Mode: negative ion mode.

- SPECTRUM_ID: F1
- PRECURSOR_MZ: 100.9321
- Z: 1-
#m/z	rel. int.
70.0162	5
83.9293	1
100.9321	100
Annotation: Reads as inorganic or metal-containing ion. A better scan would help confirm this. It comes off at 18.7 min. Collision energy 21.5.

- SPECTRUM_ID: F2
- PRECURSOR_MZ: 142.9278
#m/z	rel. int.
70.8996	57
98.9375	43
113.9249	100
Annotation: Reads as inorganic or metal-containing ion. It comes off at 18.7 min. Collision energy 21.5.

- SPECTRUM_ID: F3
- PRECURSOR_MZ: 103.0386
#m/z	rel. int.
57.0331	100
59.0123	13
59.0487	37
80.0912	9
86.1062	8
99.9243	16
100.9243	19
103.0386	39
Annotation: Precursor loses CO2 to 59.0487, CH2O2 to 57.0331. No formula scored well. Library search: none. The spectrum may be mixed. It comes off at 18.7 min. Collision energy 21.5.

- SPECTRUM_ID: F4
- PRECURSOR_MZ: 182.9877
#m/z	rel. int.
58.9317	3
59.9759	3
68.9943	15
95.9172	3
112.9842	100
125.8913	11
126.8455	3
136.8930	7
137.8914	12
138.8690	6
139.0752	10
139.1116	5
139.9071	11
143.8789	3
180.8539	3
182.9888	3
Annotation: Reads as inorganic or metal-containing ion. It comes off at 18.7 min. Collision energy 21.5.

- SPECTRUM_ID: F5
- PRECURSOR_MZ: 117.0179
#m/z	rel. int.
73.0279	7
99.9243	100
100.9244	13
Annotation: Reads as inorganic or metal-containing ion. The spectrum may be mixed. It comes off at 18.7 min. Collision energy 21.5.

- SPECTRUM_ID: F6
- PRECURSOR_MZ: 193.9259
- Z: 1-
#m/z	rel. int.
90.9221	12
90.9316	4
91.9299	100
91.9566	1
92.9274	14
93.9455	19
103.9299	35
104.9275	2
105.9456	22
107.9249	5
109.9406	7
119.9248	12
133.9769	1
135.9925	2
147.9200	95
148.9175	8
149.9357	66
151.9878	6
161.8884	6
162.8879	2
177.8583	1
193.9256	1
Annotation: Reads as inorganic or metal-containing ion. It comes off at 18.7 min. Collision energy 21.5.

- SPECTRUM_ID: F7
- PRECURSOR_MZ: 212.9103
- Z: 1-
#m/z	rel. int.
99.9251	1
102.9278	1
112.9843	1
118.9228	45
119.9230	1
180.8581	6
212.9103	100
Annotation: Reads as inorganic or metal-containing ion. It comes off at 18.7 min. Collision energy 21.5.

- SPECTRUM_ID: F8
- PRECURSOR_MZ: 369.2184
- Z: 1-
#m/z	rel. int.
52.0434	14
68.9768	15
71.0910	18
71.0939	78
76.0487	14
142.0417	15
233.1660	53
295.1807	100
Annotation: Tentative composition C22H29N2O3-. A better scan would help confirm this. It comes off at 18.7 min. Collision energy 21.5.
Annotated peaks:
  142.0417 C10H6O-•
  233.1660 C14H21N2O-
  295.1807 C19H23N2O-

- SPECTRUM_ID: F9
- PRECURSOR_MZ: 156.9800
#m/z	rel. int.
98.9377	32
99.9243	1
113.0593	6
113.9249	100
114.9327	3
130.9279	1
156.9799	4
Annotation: Reads as inorganic or metal-containing ion. It comes off at 18.7 min. Collision energy 21.5.

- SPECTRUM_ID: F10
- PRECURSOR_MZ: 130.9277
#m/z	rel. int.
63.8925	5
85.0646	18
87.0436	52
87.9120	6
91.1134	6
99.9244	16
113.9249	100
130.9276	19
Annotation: Reads as inorganic or metal-containing ion. The spectrum may be mixed. It comes off at 18.8 min. Collision energy 21.5.

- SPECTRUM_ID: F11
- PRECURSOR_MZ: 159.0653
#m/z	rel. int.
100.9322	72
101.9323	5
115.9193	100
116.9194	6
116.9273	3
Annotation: Reads as inorganic or metal-containing ion. The spectrum may be mixed. It comes off at 18.8 min. Collision energy 21.5.

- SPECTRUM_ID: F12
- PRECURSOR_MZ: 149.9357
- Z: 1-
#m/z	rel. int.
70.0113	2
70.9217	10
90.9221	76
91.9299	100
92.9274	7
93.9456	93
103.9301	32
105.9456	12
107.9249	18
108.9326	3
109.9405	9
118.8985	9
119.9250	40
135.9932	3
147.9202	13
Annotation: Reads as inorganic or metal-containing ion. It comes off at 18.8 min. Collision energy 21.5.

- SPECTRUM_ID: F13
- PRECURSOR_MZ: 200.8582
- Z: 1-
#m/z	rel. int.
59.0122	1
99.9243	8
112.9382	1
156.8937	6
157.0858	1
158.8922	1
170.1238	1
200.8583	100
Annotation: Reads as inorganic or metal-containing ion. It comes off at 18.8 min. Collision energy 21.5.

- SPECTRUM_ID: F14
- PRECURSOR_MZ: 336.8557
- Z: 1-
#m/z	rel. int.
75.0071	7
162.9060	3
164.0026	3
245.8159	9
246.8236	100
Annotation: Reads as inorganic or metal-containing ion. It comes off at 18.8 min. Collision energy 21.5.

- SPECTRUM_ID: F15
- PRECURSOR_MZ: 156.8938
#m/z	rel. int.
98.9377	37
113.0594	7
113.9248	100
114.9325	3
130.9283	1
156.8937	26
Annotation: Reads as inorganic or metal-containing ion. The spectrum may be mixed. It comes off at 18.8 min. Collision energy 21.5.

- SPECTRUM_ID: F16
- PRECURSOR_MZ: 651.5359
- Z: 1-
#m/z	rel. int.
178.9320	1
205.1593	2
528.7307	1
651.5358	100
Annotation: Tentative composition C43H71O4-. A better scan would help confirm this. It comes off at 18.8 min. Collision energy 21.5.

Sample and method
Species: Solanum lycopersicum
Instrument: Thermo Q Exactive Plus Orbitrap
Study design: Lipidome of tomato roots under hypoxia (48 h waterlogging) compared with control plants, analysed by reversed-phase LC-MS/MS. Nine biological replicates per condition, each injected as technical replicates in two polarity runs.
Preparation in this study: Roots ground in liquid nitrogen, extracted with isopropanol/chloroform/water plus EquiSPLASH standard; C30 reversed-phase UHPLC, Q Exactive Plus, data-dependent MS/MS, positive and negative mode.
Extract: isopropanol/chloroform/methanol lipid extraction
Method: C30 reversed phase, negative mode
Strain: Moneymaker
Treatment: hypoxia (48 h waterlogging)
Material: roots
Project: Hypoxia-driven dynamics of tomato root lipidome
